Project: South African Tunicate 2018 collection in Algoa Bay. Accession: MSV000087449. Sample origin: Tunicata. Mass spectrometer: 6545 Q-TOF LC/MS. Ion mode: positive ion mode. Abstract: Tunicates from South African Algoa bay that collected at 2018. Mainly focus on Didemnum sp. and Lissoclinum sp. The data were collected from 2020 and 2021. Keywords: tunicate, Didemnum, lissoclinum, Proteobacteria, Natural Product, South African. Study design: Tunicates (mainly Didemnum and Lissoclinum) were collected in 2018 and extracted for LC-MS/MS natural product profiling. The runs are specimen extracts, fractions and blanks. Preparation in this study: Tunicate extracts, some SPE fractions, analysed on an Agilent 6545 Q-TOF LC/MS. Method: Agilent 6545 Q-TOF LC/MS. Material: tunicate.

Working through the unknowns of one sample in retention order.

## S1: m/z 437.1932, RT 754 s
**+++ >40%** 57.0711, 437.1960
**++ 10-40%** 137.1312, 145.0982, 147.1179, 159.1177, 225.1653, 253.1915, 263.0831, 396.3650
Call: Ion formula C24H30NaO6+; adduct and structure open. This scan alone may not settle the call.

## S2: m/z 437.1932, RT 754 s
**+++ >40%** 105.0694 [C8H9+], 183.1179, 231.8195
**++ 10-40%** 83.0850 [C6H11+], 91.0541 [C7H7+], 119.0851 [C9H11+], 128.0650, 176.1448, 185.1321 [C14H17+], 353.2818
Call: Best ion formula, uncertain: C24H30NaO6+. Confidence 0.55.

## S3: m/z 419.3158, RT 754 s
**+++ >40%** 57.0704 [C4H9+], 93.0331 [C6H5O+], 149.0231 [C8H5O3+]
**++ 10-40%** 66.0413, 121.0299
**+ <10%** 186.0536
Call: [M+H]+ of C26H42O4; a weak lead is Diisononyl phthalate, CC(C)CCCCCCOC(=O)c1ccccc1C(=O)OCCCCCCC(C)C or something close to it. Class: Benzene and substituted derivatives. Confidence 0.58.
Possible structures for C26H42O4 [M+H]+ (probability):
- Diisononyl phthalate, CC(C)CCCCCCOC(=O)c1ccccc1C(=O)OCCCCCCC(C)C: 58%
- CC(C)CCCCCCCOC(=O)c1ccccc1C(=O)OCCCCCC(C)C: 6%
- Dinonyl phthalate, CCCCCCCCCOC(=O)c1ccccc1C(=O)OCCCCCCCCC: 5%
- Bis(3,5,5-trimethylhexyl) phthalate, CC(CCOC(=O)c1ccccc1C(=O)OCCC(C)CC(C)(C)C)CC(C)(C)C: 5%
- CC(C)CCCCCCCCOC(=O)c1ccccc1C(=O)OCCCCC(C)C: 4%
- other: 22%

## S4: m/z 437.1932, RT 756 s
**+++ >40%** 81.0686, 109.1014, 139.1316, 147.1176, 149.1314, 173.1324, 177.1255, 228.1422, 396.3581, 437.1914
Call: Best ion formula, uncertain: C24H30NaO6+. This scan alone may not settle the call.

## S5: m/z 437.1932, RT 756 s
**+++ >40%** 55.0542 [C4H7+], 81.0694 [C6H9+], 93.0681, 105.0706 [C8H9+], 119.0888, 121.0999, 122.0963, 131.0854 [C10H11+], 185.8189
**++ 10-40%** 69.0706 [C5H9+]
Call: [M+Na]+ of C24H30O6; best candidate, uncertain: Eplerenone, COC(=O)C1CC2=CC(=O)CCC2(C)C23OC2CC2(C)C(CCC24CCC(=O)O4)C13. This scan alone may not settle the call. Confidence 0.54.
Possible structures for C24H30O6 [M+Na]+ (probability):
- Eplerenone, COC(=O)C1CC2=CC(=O)CCC2(C)C23OC2CC2(C)C(CCC24CCC(=O)O4)C13: 54%
- COC(=O)C1CC2=CC(=O)CCC2(C)C23OC2CC2(C)C(CCC24CC(=O)CO4)C13: 4%
- other: 42%

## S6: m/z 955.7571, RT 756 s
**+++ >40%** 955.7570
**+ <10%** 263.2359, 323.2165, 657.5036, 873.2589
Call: Best ion formula, uncertain: C57H104NaO9+.

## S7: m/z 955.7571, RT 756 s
**+++ >40%** 657.5058, 658.5102 [C39H71NaO6+•]
**++ 10-40%** 69.0700 [C5H9+], 81.0689 [C6H9+], 109.1001 [C8H13+], 161.1327 [C12H17+], 321.2396 [C18H34NaO3+], 659.5140, 955.7585 [precursor]
**+ <10%** 95.0838
Call: Best ion formula, uncertain: C57H104NaO9+.

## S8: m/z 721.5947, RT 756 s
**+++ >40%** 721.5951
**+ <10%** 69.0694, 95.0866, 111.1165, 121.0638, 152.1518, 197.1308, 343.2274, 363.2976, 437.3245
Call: By mass alone: 111.1165 C8H15+, 69.0694 C5H9+.

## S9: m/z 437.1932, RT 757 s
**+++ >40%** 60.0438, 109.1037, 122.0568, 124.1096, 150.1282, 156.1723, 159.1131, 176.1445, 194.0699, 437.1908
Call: Best ion formula, uncertain: C24H30NaO6+. This scan alone may not settle the call. Some main peaks are unassigned, so the spectrum may be mixed.

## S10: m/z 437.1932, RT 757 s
**+++ >40%** 55.0536 [C4H7+], 79.0528, 84.0891, 93.0690 [C7H9+], 120.0887, 131.0833, 159.1148, 161.1178 [C8H17O3+]
**++ 10-40%** 95.0832, 278.1343
Call: Best ion formula, uncertain: C24H30NaO6+. Confidence 0.61.

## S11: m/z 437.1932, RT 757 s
**+++ >40%** 79.0537 [C6H7+], 83.0832, 87.0441 [C4H7O2+], 143.0839, 185.0388, 437.1910 [precursor]
**++ 10-40%** 105.0702 [C8H9+], 117.0686, 157.0987, 303.1162
Call: Best ion formula, uncertain: C24H30NaO6+. Confidence 0.73.
Possible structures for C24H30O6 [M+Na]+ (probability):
- Estriol triacetate, CC(=O)Oc1ccc2c(c1)CCC1C2CCC2(C)C1CC(OC(C)=O)C2OC(C)=O: 17%
- other: 83%

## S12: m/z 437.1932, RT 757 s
**+++ >40%** 60.0437, 95.0848 [C7H11+]
**++ 10-40%** 55.0543 [C4H7+], 67.0546 [C5H7+], 119.0823, 145.0997, 165.1617
**+ <10%** 108.0881, 176.1409, 184.0355
Call: [M+Na]+ of C24H30O6; best candidate, uncertain: Eplerenone, COC(=O)C1CC2=CC(=O)CCC2(C)C23OC2CC2(C)C(CCC24CCC(=O)O4)C13. Class: Steroids and steroid derivatives. Confidence 0.64.
Possible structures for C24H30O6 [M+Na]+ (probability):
- Eplerenone, COC(=O)C1CC2=CC(=O)CCC2(C)C23OC2CC2(C)C(CCC24CCC(=O)O4)C13: 64%
- other: 36%

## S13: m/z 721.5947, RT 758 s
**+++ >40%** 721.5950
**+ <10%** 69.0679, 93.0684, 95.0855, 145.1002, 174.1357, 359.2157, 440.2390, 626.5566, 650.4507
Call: By mass alone: 145.1002 C11H13+, 95.0855 C7H11+.

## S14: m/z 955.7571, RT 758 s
**+++ >40%** 955.7546 [precursor]
**++ 10-40%** 657.5035 [C39H70NaO6+]
**+ <10%** 67.0552 [C5H7+], 85.0643 [C5H9O+], 311.2944 [C20H39O2+], 321.2430 [C20H33O3+], 339.2865 [C19H40NaO3+], 658.5113 [C39H71NaO6+•], 659.5072, 687.4683
Call: Best ion formula, uncertain: C57H104NaO9+.

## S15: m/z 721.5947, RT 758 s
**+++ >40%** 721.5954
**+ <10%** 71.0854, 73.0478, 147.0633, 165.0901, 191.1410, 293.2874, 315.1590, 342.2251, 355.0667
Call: By mass alone: 71.0854 C5H11+.

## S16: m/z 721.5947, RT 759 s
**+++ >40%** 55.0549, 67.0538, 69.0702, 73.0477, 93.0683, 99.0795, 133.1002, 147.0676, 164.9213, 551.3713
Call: By mass alone: 133.1002 C10H13+, 69.0702 C5H9+, 67.0538 C5H7+, 55.0549 C4H7+. Ranked ion formulas (unconfirmed): C39H81N2O9+ (score 0.17, explains 60%).

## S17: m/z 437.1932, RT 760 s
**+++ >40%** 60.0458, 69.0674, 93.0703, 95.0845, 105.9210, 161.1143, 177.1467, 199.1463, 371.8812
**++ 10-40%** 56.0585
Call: Best ion formula, uncertain: C24H30NaO6+. This scan alone may not settle the call. Some main peaks are unassigned, so the spectrum may be mixed.

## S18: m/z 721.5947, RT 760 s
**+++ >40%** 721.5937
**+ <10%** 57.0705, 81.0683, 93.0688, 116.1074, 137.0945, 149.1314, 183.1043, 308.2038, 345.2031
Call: By mass alone: 116.1074 C6H14NO+, 57.0705 C4H9+.

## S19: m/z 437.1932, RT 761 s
**+++ >40%** 55.0541 [C4H7+], 67.0538 [C5H7+], 69.0685, 91.0540 [C7H7+]
**++ 10-40%** 93.0691 [C7H9+], 109.0992, 143.0832, 150.0283, 173.1334, 282.2175
Call: Likely Eplerenone, COC(=O)C1CC2=CC(=O)CCC2(C)C23OC2CC2(C)C(CCC24CCC(=O)O4)C13 (C24H30O6, [M+Na]+). Class: Steroids and steroid derivatives. This scan alone may not settle the call. Confidence 0.81.
Possible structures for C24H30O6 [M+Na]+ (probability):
- Eplerenone, COC(=O)C1CC2=CC(=O)CCC2(C)C23OC2CC2(C)C(CCC24CCC(=O)O4)C13: 81%
- other: 19%

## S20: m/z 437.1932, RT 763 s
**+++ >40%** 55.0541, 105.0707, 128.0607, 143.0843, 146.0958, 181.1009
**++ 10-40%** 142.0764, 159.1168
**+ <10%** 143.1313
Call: Best ion formula, uncertain: C24H30NaO6+. This scan alone may not settle the call.

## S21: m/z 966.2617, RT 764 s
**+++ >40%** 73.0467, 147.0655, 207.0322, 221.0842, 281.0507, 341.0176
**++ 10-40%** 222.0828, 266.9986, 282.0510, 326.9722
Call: Reads as siloxane background ion. Confidence 0.95.

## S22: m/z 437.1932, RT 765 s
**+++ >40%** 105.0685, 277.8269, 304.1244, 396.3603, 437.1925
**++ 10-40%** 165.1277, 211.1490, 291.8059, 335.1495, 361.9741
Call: Best ion formula, uncertain: C24H30NaO6+. This scan alone may not settle the call.

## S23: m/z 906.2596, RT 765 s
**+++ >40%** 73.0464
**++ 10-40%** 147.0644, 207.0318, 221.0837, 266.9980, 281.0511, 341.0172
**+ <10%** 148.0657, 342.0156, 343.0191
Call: Reads as siloxane background ion. Confidence 0.95.

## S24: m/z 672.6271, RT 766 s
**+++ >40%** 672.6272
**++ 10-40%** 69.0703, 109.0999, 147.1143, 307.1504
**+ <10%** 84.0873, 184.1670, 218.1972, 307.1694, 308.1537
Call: By mass alone: 69.0703 C5H9+.

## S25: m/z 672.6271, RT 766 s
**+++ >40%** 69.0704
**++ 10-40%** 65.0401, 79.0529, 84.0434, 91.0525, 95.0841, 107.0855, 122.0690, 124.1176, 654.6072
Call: Best ion formula, uncertain: C44H82NO3+.

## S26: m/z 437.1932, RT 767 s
**+++ >40%** 95.0091, 121.0992, 134.0938, 198.1398 [C15H18+•], 396.3640, 397.3686, 437.1918 [precursor]
**++ 10-40%** 145.1022, 274.8201, 363.9728
Call: Best ion formula, uncertain: C24H30NaO6+. This scan alone may not settle the call. Confidence 0.70.

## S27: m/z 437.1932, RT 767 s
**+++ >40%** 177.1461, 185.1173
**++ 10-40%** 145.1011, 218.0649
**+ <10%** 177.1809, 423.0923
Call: Best ion formula, uncertain: C24H30NaO6+. This scan alone may not settle the call. Some main peaks are unassigned, so the spectrum may be mixed.

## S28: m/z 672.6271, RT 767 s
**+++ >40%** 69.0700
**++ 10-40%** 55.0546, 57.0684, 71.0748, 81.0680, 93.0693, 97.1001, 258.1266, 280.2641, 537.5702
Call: Ranked ion formulas (unconfirmed): C44H82NO3+ (score 0.70, explains 54%). If C44H82NO3+: fragments: 280.2641 C18H34NO+, 97.1001 C7H13+, 93.0693 C7H9+, 69.0700 C5H9+, 55.0546 C4H7+.

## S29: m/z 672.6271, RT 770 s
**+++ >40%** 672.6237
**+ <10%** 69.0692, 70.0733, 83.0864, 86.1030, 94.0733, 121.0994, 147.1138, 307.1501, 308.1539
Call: By mass alone: 69.0692 C5H9+.

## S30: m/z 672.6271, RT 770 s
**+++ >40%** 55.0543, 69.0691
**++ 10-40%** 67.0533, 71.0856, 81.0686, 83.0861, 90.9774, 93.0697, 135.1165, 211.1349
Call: Ranked ion formulas (unconfirmed): C44H82NO3+ (score 0.67, explains 70%). If C44H82NO3+: assigned ions: 135.1165 C10H15+, 93.0697 C7H9+, 83.0861 C6H11+, 71.0856 C5H11+, 69.0691 C5H9+, 67.0533 C5H7+, 55.0543 C4H7+.
